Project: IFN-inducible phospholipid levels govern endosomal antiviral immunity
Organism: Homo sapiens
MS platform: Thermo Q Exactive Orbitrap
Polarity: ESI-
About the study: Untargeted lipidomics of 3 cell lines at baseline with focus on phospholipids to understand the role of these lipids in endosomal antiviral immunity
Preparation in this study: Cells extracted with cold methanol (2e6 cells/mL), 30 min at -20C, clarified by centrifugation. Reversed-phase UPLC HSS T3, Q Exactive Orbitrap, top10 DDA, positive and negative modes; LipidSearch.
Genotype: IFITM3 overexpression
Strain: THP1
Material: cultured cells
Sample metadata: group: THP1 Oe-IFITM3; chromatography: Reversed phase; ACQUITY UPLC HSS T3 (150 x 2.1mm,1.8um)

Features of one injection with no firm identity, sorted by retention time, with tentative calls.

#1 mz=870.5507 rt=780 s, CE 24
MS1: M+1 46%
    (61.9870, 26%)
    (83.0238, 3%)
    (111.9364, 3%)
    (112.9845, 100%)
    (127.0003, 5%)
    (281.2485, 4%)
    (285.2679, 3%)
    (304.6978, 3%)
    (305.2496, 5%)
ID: The ion is C44H82NNaO12P-. Another ion of the same compound would help confirm this.

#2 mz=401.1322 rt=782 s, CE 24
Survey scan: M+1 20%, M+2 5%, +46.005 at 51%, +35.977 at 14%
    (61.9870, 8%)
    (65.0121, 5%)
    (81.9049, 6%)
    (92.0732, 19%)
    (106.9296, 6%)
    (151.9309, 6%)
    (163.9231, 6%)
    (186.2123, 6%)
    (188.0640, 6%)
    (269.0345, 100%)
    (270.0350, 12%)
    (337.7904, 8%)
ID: Ranked ion formulas (unconfirmed): C17H26N2O5PS-, score 0.13.

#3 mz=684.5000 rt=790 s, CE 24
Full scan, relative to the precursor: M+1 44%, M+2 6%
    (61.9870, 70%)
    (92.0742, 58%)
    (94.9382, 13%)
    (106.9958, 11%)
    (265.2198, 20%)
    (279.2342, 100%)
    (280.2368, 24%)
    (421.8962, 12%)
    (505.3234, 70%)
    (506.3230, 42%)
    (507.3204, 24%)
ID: Ion formula probably C38H71NO7P-. This scan alone may not settle the call.

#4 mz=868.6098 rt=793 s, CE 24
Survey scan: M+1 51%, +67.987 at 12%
    (61.9870, 39%)
    (83.0237, 30%)
    (92.0755, 80%)
    (117.9612, 13%)
    (127.0006, 22%)
    (236.9959, 16%) (C10H6O5P-)
    (255.9452, 14%)
    (281.2491, 48%) (C18H33O2-)
    (282.2522, 16%)
    (305.2497, 100%) (C20H33O2-)
    (306.2512, 21%)
    (404.7431, 15%)
    (431.2447, 16%) (C25H35O6-)
    (554.4003, 16%) (C31H57NO5P-)
    (620.4587, 18%) (C37H65O5P-•)
    (794.5648, 28%)
ID: Ion formula probably C48H87NO10P-. Likely class: Glycerophospholipids. (p = 0.74)

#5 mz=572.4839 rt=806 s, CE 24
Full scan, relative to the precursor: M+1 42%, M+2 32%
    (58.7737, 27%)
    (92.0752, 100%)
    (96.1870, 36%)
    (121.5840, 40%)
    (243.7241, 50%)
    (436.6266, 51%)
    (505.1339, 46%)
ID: Ion formula probably C34H67ClNO3-. Another ion of the same compound would help confirm this. Much of the strong signal is not assigned to this ion.

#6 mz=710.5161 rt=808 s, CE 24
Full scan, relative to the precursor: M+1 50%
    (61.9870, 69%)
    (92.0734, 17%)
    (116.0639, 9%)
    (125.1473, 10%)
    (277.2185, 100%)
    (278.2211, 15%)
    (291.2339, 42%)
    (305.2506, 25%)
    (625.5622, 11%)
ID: The ion is C40H73NO7P-.

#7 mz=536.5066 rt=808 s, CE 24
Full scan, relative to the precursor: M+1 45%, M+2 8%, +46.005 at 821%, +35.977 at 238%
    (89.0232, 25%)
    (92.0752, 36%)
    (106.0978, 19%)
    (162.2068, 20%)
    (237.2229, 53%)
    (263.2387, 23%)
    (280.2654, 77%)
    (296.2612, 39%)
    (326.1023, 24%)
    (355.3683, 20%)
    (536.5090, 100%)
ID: Likely the lipid Cer 34:1;O2 (C34H67NO3, [M-H]-).

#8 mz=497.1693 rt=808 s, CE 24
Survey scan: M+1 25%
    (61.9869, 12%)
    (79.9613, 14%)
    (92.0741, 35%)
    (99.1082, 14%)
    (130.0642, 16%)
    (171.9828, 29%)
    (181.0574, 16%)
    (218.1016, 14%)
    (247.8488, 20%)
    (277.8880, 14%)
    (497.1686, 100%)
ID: Ion formula probably C24H33O7S2-.

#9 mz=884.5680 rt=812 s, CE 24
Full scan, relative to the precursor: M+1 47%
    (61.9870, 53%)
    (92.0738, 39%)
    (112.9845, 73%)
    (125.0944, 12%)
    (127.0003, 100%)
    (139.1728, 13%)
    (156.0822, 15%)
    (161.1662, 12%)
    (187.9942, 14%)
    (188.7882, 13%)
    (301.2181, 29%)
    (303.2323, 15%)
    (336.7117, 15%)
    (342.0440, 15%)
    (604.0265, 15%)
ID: No annotation.

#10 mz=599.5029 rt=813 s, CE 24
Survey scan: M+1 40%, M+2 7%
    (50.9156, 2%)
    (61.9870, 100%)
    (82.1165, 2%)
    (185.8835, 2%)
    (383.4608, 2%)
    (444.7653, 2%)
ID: Reads as inorganic or metal-containing ion. (p = 0.65)

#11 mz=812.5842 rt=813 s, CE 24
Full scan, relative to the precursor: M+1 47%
    (61.9869, 9%)
    (90.0806, 3%)
    (92.0735, 7%)
    (202.2482, 3%)
    (211.9874, 3%)
    (257.2287, 7%) (C19H29-)
    (267.2364, 5%)
    (275.2012, 3%)
    (277.2181, 6%) (C18H29O2-)
    (279.2333, 7%) (C18H31O2-)
    (281.2493, 4%)
    (301.2181, 37%) (C20H29O2-)
    (302.2220, 15%)
    (303.2339, 100%) (C20H31O2-)
    (303.2635, 2%)
    (304.2364, 19%)
    (329.2502, 5%) (C22H33O2-)
    (369.9917, 3%)
    (446.3058, 3%)
    (448.3213, 5%) (C23H47NO5P-)
    (466.3304, 11%) (C23H49NO6P-)
    (617.6567, 5%)
    (623.0052, 4%)
    (748.5364, 9%)
    (749.5351, 5%)
    (752.5626, 33%) (C43H79NO7P- loss of C2H4O2)
    (753.5606, 14%)
ID: Ion C45H83NO9P-, likely [M+HCOO]- of C44H82NO7P; structure open. Likely class: Glycerophospholipids. (p = 0.90)

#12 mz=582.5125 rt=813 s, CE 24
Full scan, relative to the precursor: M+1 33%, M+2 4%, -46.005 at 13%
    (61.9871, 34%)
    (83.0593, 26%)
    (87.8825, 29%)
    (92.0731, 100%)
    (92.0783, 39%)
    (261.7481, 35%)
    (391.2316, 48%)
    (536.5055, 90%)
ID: Ion formula probably C35H68NO5-.

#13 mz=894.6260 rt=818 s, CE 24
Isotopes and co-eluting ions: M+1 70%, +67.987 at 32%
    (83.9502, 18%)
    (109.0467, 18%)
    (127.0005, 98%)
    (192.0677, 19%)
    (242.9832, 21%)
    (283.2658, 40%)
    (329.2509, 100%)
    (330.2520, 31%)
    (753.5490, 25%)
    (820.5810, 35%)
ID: Ion formula probably C50H89NO10P-.

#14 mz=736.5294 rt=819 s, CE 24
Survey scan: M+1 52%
    (92.0738, 6%)
    (97.9628, 3%)
    (110.9902, 3%)
    (140.0107, 3%)
    (225.1864, 3%)
    (227.2018, 36%) (C14H27O2-)
    (228.2057, 8%)
    (241.2172, 3%)
    (253.2179, 11%) (C16H29O2-)
    (255.2334, 14%) (C16H31O2-)
    (256.2399, 3%)
    (259.2439, 5%) (C19H31-)
    (291.2334, 3%)
    (303.2336, 100%) (C20H31O2-)
    (304.2369, 20%)
    (317.2521, 4%)
    (320.6992, 3%)
    (358.9345, 2%)
    (432.2908, 4%)
    (445.5383, 3%)
    (450.2994, 14%) (C22H45NO6P-)
    (451.3029, 5%)
    (672.4996, 3%)
    (674.5149, 4%)
    (675.5211, 4%)
    (676.5262, 8%)
    (677.5294, 3%)
    (736.5314, 7%) (C42H75NO7P- (precursor))
ID: Ion C42H75NO7P-, likely [M-H]- of C42H76NO7P; structure open. Likely class: Glycerophospholipids. (p = 0.93)

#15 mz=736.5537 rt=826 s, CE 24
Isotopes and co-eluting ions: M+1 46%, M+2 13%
    (61.9869, 2%)
    (87.8903, 2%)
    (92.0726, 3%)
    (140.0102, 2%)
    (227.2017, 100%) (C14H27O2-)
    (228.2059, 15%)
    (253.2179, 4%)
    (255.2333, 23%) (C16H31O2-)
    (256.2362, 3%)
    (259.2439, 5%) (C19H31-)
    (303.1994, 4%)
    (303.2341, 78%) (C20H31O2-)
    (304.2383, 15%)
    (367.8685, 3%)
    (432.2896, 6%) (C22H43NO5P-)
    (450.3022, 10%)
    (451.3044, 3%)
    (466.3301, 6%) (C23H49NO6P-)
    (674.5200, 3%)
    (676.5297, 27%) (C37H75NO7P- loss of C2H4O2)
    (677.5378, 11%)
ID: Tentatively the lipid PC O-30:0 (C38H78NO7P, [M+HCOO]-). This scan alone may not settle the call. (p = 0.63)
